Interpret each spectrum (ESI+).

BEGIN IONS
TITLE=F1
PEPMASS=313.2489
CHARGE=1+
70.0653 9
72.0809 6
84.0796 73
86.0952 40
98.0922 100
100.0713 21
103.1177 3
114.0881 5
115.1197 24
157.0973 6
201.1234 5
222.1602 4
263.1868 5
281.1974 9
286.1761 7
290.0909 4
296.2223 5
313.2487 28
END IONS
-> Best ion formula, uncertain: C17H33N2O3+. Some main peaks are unassigned, so the spectrum may be mixed. tR 8.0 min.

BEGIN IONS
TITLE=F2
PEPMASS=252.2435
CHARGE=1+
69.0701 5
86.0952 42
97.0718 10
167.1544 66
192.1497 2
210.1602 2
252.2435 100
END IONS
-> Best ion formula, uncertain: C15H30N3+. Confidence 0.51. tR 8.0 min.
Structure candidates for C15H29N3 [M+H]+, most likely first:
  15% 1-(2-methyl-1-piperidin-1-ylpyrrolidin-2-yl)piperidine, CC1(N2CCCCC2)CCCN1N1CCCCC1
  85% not listed
Annotated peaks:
  m/z 69.0701 C5H9+
  m/z 86.0952 C5H12N+
  m/z 167.1544 C10H19N2+ (C5H11N lost)
  m/z 252.2435 C15H30N3+ (precursor)

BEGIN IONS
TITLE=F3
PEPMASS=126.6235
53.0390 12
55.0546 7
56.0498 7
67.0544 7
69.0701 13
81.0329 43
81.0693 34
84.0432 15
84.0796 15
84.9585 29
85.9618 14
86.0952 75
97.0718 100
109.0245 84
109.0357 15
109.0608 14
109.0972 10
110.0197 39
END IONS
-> No formula scored well. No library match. tR 8.0 min.

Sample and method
Source: Caenorhabditis elegans
Instrument: Q Exactive HF
Run details: genotype: cest-33 mutant; material: spent medium (exo-metabolome); method: positive ion mode
Study: Modular metabolite assembly in C. elegans depends on carboxylesterases and formation of lysosome-related organelles
